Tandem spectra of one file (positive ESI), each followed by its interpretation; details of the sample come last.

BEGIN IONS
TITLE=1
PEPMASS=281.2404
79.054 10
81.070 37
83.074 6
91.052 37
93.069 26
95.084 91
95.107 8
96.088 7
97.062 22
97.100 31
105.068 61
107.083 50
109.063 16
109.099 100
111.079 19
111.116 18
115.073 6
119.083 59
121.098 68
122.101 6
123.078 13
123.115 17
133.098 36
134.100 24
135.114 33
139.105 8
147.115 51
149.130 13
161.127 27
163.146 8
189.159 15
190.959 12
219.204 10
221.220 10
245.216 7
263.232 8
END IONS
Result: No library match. No formula scored well. Fragments with one fitting formula: 81.070 C6H9+, 79.054 C6H7+. Eluted at 6.6 min.

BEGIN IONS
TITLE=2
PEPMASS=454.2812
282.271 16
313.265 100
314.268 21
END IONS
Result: Tentative composition C21H43NO7P+. The selected precursor is its M+2 isotope peak. Eluted at 6.4 min.

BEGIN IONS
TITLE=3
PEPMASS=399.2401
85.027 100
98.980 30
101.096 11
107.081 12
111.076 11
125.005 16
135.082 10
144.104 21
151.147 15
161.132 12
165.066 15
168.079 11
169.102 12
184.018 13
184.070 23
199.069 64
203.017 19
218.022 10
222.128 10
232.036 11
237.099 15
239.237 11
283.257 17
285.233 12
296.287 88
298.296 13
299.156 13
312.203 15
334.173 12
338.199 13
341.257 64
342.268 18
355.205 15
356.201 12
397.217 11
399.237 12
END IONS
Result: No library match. No formula scored well. Fragments with one fitting formula: 169.102 C13H13+, 161.132 C12H17+, 107.081 C3H11N2O2+. Eluted at 6.7 min.

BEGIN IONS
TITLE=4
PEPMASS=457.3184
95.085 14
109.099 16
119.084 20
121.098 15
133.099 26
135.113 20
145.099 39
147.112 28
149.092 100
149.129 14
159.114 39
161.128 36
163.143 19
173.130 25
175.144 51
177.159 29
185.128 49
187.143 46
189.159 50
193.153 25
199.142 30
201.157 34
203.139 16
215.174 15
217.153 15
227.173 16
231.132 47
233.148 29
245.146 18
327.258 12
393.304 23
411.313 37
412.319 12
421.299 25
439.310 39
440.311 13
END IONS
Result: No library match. No formula scored well. Mass differences fit H2O to 439.310, 2 H2O to 421.299, CH2O2 to 411.313, CH2O2 + H2O to 393.304. Fragments with one fitting formula: 163.143 C7H19N2O2+, 149.092 C5H13N2O3+, 147.112 C6H15N2O2+, 135.113 C5H15N2O2+, 95.085 C7H11+. Eluted at 6.4 min.

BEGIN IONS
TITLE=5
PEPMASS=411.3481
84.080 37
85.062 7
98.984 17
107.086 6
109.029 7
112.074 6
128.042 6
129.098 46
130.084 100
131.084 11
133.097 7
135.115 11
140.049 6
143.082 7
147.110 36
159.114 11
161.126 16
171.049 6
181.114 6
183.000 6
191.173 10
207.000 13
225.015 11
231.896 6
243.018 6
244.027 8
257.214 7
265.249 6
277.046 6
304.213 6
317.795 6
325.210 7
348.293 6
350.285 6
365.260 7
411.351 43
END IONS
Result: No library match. No formula scored well. Fragments with one fitting formula: 133.097 C5H13N2O2+, 109.029 C6H5O2+, 107.086 C8H11+, 84.080 C5H10N+. Eluted at 6.3 min.

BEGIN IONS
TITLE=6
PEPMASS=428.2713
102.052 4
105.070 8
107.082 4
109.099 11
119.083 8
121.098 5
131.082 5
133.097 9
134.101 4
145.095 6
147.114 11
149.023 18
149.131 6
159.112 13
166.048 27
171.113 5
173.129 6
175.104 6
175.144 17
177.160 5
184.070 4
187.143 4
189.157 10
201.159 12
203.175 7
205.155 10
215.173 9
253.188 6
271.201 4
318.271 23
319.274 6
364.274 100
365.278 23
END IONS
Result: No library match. No formula scored well. Fragments with one fitting formula: 133.097 C5H13N2O2+, 105.070 C8H9+. Eluted at 6.7 min.

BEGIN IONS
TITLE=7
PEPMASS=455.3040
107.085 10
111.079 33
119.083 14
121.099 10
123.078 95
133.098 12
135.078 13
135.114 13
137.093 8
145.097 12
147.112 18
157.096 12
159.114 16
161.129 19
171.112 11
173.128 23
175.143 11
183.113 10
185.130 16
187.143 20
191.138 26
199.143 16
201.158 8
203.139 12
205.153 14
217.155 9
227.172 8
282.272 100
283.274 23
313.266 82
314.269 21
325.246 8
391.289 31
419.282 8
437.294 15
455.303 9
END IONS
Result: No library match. No formula scored well. Mass differences fit H2O to 437.294, CH2O2 + H2O to 391.289. Fragments with one fitting formula: 147.112 C6H15N2O2+, 145.097 C6H13N2O2+. Eluted at 6.3 min.

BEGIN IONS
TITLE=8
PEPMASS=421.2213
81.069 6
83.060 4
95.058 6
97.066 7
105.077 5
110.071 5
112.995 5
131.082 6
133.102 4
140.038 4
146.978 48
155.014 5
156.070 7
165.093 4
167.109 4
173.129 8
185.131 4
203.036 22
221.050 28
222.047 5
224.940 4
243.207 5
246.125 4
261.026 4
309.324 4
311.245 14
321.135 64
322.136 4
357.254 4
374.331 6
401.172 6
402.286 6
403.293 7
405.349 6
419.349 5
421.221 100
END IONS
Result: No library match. No formula scored well. Fragments with one fitting formula: 133.102 C10H13+, 131.082 C5H11N2O2+, 97.066 C6H9O+, 83.060 C4H7N2+. Eluted at 6.7 min.

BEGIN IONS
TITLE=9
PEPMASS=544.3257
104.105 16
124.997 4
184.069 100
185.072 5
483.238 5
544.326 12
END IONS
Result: Tentative composition C26H50NNaO7P+. The selected precursor is its M+2 isotope peak. Eluted at 6.3 min.

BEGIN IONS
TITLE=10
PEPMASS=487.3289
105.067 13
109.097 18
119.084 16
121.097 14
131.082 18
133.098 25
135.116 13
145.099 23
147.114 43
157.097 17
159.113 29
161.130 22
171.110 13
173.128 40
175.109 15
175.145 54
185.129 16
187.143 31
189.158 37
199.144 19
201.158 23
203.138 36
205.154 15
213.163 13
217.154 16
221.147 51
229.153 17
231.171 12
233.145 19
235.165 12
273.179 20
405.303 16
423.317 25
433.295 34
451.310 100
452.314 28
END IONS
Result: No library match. No formula scored well. Mass differences fit 2 H2O to 451.310. Fragments with one fitting formula: 131.082 C5H11N2O2+, 121.097 C4H13N2O2+. Eluted at 6.2 min.

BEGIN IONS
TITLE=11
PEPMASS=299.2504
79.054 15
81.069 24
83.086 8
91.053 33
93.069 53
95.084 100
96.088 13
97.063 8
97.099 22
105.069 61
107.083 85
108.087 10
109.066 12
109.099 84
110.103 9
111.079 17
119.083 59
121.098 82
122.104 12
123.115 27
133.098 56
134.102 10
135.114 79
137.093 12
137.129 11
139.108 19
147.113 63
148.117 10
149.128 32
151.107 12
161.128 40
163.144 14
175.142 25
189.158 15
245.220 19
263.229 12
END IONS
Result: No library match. No formula scored well. Mass differences fit 2 H2O to 263.229, 3 H2O to 245.220. Fragments with one fitting formula: 83.086 C6H11+, 81.069 C6H9+, 79.054 C6H7+. Eluted at 6.6 min.

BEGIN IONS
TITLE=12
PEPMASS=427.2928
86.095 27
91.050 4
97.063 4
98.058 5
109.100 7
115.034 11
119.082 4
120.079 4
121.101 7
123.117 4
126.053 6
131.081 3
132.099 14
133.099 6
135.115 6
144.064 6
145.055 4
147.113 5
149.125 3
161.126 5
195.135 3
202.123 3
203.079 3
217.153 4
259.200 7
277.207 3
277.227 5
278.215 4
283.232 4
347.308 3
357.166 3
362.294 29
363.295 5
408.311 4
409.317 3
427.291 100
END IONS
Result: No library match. No formula scored well. Fragments with one fitting formula: 147.113 C6H15N2O2+, 131.081 C5H11N2O2+, 123.117 C9H15+, 121.101 C9H13+, 119.082 C4H11N2O2+. Eluted at 6.5 min.

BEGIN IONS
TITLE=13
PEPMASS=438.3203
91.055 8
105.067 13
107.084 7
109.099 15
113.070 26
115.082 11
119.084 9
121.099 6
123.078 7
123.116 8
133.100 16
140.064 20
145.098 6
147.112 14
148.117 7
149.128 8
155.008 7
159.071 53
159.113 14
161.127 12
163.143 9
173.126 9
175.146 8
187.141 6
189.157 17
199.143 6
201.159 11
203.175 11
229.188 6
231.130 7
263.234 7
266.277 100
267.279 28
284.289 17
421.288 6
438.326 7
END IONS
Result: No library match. No formula scored well. Fragments with one fitting formula: 149.128 C6H17N2O2+, 147.112 C6H15N2O2+, 91.055 C7H7+. Eluted at 6.6 min.

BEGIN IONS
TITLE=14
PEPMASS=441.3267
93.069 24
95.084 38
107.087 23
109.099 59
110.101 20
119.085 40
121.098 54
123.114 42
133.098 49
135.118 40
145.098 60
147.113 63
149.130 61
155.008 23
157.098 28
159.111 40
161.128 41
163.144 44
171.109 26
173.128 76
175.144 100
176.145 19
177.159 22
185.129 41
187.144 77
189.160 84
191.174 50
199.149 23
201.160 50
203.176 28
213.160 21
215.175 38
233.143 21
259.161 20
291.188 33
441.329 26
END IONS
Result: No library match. No formula scored well. Fragments with one fitting formula: 163.144 C7H19N2O2+, 147.113 C6H15N2O2+, 135.118 C10H15+. Eluted at 6.3 min.

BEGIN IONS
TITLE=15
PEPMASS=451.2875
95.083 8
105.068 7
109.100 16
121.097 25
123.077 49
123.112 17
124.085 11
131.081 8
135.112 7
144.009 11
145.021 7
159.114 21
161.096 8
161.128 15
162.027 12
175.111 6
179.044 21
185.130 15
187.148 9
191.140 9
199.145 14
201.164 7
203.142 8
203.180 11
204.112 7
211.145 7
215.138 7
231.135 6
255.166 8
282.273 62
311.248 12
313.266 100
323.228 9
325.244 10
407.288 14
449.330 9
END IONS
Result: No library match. No formula scored well. Fragments with one fitting formula: 135.112 C5H15N2O2+, 131.081 C5H11N2O2+, 121.097 C4H13N2O2+. Eluted at 6.4 min.

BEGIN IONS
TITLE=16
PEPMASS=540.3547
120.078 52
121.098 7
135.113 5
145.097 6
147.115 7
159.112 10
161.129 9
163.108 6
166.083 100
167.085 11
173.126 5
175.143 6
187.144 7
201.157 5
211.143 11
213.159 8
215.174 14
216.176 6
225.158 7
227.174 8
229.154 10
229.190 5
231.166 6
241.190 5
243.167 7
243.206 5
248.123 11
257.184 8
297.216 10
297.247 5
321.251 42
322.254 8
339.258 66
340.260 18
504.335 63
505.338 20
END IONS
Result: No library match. No formula scored well. Mass differences fit 2 H2O to 504.335. Fragments with one fitting formula: 163.108 C6H15N2O3+, 145.097 C6H13N2O2+. Eluted at 6.3 min.

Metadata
Source: Mus musculus
Instrument: impact
Run details: material: caecum tissue; extract: methanol-water (1:1); health: healthy; method: C18 RP-UHPLC, Bruker Maxis Impact, positive ESI
Data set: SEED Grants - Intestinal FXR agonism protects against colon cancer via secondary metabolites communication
Keywords: SEED Grants, Mouse, GNPS, Metabolomics
Repository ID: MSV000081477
